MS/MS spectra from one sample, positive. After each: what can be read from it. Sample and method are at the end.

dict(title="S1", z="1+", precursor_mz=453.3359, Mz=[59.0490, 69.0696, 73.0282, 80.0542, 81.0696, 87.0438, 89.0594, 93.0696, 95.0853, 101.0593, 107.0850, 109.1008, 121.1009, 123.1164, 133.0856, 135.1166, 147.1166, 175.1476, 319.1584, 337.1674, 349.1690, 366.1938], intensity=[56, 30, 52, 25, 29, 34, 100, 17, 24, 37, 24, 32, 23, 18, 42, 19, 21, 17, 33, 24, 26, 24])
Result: By mass alone: 147.1166 C11H15+, 135.1166 C10H15+, 123.1164 C9H15+, 121.1009 C9H13+, 109.1008 C8H13+, 107.0850 C8H11+, 101.0593 C5H9O2+, 95.0853 C7H11+, 93.0696 C7H9+, 89.0594 C4H9O2+, 87.0438 C4H7O2+, 81.0696 C6H9+, 73.0282 C3H5O2+, 69.0696 C5H9+, 59.0490 C3H7O+. Possible markers: 89.0594 (polyethylene glycol unit). Formula: undetermined. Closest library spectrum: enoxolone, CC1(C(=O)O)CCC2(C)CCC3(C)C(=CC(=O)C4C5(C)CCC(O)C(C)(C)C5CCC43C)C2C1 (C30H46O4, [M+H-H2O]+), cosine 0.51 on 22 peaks; too weak to name it. RT 212 s.

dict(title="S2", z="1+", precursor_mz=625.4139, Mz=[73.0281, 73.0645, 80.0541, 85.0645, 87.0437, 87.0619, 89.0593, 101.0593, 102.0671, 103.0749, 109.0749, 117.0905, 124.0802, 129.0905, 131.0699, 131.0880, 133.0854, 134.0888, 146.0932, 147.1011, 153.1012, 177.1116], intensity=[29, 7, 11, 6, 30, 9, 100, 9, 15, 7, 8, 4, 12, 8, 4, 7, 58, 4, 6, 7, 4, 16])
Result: By mass alone: 147.1011 C7H15O3+, 129.0905 C7H13O2+, 103.0749 C5H11O2+, 101.0593 C5H9O2+, 89.0593 C4H9O2+, 87.0437 C4H7O2+, 85.0645 C5H9O+, 73.0645 C4H9O+, 73.0281 C3H5O2+. Possible markers: 89.0593 (polyethylene glycol unit). Tentative formulas, best first: C32H65O7S2+ (80% of fragment height); C31H61O12+ (77% of fragment height). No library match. RT 214 s.

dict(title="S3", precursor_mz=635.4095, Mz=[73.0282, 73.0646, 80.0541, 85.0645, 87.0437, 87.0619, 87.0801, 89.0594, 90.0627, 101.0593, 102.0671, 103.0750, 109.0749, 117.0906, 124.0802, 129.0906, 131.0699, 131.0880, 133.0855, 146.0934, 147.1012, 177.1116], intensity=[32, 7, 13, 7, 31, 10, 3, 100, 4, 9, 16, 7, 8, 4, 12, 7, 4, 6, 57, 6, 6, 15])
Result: By mass alone: 147.1012 C7H15O3+, 129.0906 C7H13O2+, 103.0750 C5H11O2+, 101.0593 C5H9O2+, 89.0594 C4H9O2+, 87.0437 C4H7O2+, 85.0645 C5H9O+, 73.0646 C4H9O+, 73.0282 C3H5O2+. Possible markers: 89.0594 (polyethylene glycol unit). Tentative formulas, best first: C31H59N2O11+ (79% of fragment height); C34H60NaO9+ (79% of fragment height). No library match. RT 214 s.

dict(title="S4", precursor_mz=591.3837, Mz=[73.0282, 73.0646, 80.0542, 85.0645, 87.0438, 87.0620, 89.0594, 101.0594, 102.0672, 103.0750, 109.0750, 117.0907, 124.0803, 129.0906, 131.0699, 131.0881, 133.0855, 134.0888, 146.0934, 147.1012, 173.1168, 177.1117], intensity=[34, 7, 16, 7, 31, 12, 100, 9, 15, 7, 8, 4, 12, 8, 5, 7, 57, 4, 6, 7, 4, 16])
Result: By mass alone: 147.1012 C7H15O3+, 129.0906 C7H13O2+, 103.0750 C5H11O2+, 101.0594 C5H9O2+, 89.0594 C4H9O2+, 87.0438 C4H7O2+, 85.0645 C5H9O+, 73.0646 C4H9O+, 73.0282 C3H5O2+. Possible markers: 89.0594 (polyethylene glycol unit). Tentative formulas, best first: C29H55N2O10+ (79% of fragment height); C32H56NaO8+ (79% of fragment height). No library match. RT 216 s.

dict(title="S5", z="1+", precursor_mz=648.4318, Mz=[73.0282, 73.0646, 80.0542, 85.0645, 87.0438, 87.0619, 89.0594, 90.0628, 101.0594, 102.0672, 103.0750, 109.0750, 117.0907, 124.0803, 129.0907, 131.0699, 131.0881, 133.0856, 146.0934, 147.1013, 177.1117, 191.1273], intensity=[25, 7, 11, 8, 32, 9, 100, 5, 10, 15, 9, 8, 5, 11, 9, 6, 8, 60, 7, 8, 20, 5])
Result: By mass alone: 147.1013 C7H15O3+, 131.0699 C6H11O3+, 129.0907 C7H13O2+, 117.0907 C6H13O2+, 103.0750 C5H11O2+, 101.0594 C5H9O2+, 89.0594 C4H9O2+, 87.0438 C4H7O2+, 85.0645 C5H9O+, 73.0646 C4H9O+, 73.0282 C3H5O2+. Possible markers: 89.0594 (polyethylene glycol unit). Formula: undetermined. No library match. RT 216 s.

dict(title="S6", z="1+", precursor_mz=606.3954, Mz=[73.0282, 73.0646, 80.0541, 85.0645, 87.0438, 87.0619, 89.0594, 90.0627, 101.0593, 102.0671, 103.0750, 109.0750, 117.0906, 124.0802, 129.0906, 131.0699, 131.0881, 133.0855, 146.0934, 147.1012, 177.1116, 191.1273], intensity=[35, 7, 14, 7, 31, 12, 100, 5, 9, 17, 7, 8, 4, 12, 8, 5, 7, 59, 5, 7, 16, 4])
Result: By mass alone: 147.1012 C7H15O3+, 131.0699 C6H11O3+, 129.0906 C7H13O2+, 103.0750 C5H11O2+, 101.0593 C5H9O2+, 89.0594 C4H9O2+, 87.0438 C4H7O2+, 85.0645 C5H9O+, 73.0646 C4H9O+, 73.0282 C3H5O2+. Possible markers: 89.0594 (polyethylene glycol unit). Tentative formulas, best first: C32H57NNaO8+ (76% of fragment height). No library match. RT 217 s.

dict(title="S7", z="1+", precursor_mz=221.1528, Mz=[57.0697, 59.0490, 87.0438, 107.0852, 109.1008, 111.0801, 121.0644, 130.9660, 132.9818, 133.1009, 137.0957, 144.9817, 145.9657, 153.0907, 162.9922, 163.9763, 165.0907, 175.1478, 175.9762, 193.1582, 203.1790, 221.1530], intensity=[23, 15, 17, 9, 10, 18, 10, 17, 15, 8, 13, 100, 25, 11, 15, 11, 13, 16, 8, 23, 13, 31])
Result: Likely formula C14H20O2 ([M+H]+, ion C14H21O2+). RT 217 s.

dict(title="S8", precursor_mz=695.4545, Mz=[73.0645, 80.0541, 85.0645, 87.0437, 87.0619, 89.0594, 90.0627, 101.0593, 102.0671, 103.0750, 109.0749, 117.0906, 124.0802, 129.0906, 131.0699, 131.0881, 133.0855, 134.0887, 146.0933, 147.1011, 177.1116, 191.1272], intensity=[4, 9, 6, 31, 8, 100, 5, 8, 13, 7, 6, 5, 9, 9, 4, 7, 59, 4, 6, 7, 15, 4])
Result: By mass alone: 147.1011 C7H15O3+, 129.0906 C7H13O2+, 117.0906 C6H13O2+, 103.0750 C5H11O2+, 101.0593 C5H9O2+, 89.0594 C4H9O2+, 87.0437 C4H7O2+, 85.0645 C5H9O+. Possible markers: 89.0594 (polyethylene glycol unit). Tentative formulas, best first: C35H67O13+ (77% of fragment height). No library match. RT 218 s.

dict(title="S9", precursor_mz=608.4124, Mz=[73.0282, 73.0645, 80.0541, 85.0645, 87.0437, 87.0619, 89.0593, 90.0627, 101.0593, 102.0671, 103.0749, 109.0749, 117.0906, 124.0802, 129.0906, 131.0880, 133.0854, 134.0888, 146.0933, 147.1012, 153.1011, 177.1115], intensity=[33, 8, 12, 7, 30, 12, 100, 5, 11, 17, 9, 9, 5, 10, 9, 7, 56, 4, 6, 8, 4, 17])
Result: By mass alone: 147.1012 C7H15O3+, 129.0906 C7H13O2+, 103.0749 C5H11O2+, 101.0593 C5H9O2+, 89.0593 C4H9O2+, 87.0437 C4H7O2+, 85.0645 C5H9O+, 73.0645 C4H9O+, 73.0282 C3H5O2+. Possible markers: 89.0593 (polyethylene glycol unit). Tentative formulas, best first: C34H58NO8+ (77% of fragment height). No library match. RT 219 s.

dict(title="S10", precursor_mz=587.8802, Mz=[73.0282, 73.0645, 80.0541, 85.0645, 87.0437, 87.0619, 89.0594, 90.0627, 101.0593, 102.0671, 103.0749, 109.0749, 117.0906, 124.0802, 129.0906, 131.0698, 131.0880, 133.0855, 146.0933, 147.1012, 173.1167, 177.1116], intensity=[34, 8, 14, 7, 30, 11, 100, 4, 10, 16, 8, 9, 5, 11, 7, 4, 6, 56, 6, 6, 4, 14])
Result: By mass alone: 147.1012 C7H15O3+, 129.0906 C7H13O2+, 103.0749 C5H11O2+, 101.0593 C5H9O2+, 89.0594 C4H9O2+, 87.0437 C4H7O2+, 85.0645 C5H9O+, 73.0645 C4H9O+, 73.0282 C3H5O2+. Possible markers: 89.0594 (polyethylene glycol unit). Formula: undetermined. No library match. RT 220 s.

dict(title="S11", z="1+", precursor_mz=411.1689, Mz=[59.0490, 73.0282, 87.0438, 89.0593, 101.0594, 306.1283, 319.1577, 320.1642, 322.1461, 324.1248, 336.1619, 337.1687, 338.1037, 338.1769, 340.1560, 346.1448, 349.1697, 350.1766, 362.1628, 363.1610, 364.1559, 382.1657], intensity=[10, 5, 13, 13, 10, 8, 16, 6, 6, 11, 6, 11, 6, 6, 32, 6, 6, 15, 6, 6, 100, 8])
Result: Losses from the precursor: C2H2O3 to 337.1687. Tentative formulas, best first: C26H23N2O3+ (87% of fragment height). Top candidate: [M+H]+ of C26H22N2O3. Under C26H23N2O3+: peaks explained: 349.1697 C25H21N2+, 337.1687 C24H21N2+, 101.0594 C5H9O2+, 87.0438 C4H7O2+, 73.0282 C3H5O2+, 59.0490 C3H7O+. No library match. RT 222 s.

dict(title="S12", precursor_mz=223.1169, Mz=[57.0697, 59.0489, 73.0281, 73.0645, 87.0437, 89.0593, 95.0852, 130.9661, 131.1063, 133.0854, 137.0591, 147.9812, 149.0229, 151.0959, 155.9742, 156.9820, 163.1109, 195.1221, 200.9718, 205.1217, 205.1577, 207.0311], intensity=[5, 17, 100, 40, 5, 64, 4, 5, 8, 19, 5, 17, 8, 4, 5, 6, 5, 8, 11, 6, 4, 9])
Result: Tentatively 2-[2-[2-(2-hydroxyethoxy)ethoxy]ethoxy]ethyl formate, O=COCCOCCOCCOCCO (C9H18O6, [M+H]+). Estimated probability 0.50. RT 222 s.
Ranked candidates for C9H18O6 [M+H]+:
  0.50 2-[2-[2-(2-hydroxyethoxy)ethoxy]ethoxy]ethyl formate, O=COCCOCCOCCOCCO
  0.50 other
Assigned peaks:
  57.0697 C4H9+
  59.0489 C3H7O+
  73.0281 C3H5O2+
  73.0645 C4H9O+
  87.0437 C4H7O2+
  89.0593 C4H9O2+
  95.0852 C7H11+
  131.1063 C7H15O2+ (C2H4O4 lost)
  137.0591 C8H9O2+ (CH10O4 lost)
  195.1221 C8H19O5+ (CO lost)

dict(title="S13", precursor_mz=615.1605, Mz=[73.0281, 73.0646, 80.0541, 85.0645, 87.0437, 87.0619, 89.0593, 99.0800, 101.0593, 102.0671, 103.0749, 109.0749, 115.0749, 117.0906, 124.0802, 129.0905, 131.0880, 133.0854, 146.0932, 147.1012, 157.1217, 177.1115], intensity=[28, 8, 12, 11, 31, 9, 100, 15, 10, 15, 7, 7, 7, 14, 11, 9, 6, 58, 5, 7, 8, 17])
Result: By mass alone: 157.1217 C9H17O2+, 147.1012 C7H15O3+, 129.0905 C7H13O2+, 117.0906 C6H13O2+, 115.0749 C6H11O2+, 103.0749 C5H11O2+, 101.0593 C5H9O2+, 99.0800 C6H11O+, 89.0593 C4H9O2+, 87.0437 C4H7O2+, 85.0645 C5H9O+, 73.0646 C4H9O+, 73.0281 C3H5O2+. Possible markers: 89.0593 (polyethylene glycol unit). Tentative formulas, best first: C20H31N4O18+ (84% of fragment height); C19H35O22+ (84% of fragment height). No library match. RT 225 s.

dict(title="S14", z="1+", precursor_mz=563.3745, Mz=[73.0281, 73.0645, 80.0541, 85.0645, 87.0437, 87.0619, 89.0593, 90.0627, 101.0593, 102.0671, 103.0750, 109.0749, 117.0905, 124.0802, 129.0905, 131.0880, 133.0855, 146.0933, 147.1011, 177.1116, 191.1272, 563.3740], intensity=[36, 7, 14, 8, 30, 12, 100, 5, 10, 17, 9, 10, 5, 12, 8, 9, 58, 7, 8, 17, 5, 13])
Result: By mass alone: 147.1011 C7H15O3+, 129.0905 C7H13O2+, 103.0750 C5H11O2+, 101.0593 C5H9O2+, 89.0593 C4H9O2+, 87.0437 C4H7O2+, 85.0645 C5H9O+, 73.0645 C4H9O+, 73.0281 C3H5O2+. Possible markers: 89.0593 (polyethylene glycol unit). Tentative formulas, best first: C27H56NaO10+ (79% of fragment height). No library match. RT 225 s.

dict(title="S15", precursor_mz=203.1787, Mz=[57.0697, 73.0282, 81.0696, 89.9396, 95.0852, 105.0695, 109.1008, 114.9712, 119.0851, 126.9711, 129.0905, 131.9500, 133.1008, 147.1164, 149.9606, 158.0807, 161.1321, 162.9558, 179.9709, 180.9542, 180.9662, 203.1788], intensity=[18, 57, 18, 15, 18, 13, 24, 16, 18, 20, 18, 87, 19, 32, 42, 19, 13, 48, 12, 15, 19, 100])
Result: Composition C15H23+; not identified further. Some main peaks are unassigned, so the spectrum may be mixed. RT 226 s.

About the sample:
Organism: Archangium primigenium
Instrument: Orbitrap Fusion
Method: Orbitrap Fusion
Dataset: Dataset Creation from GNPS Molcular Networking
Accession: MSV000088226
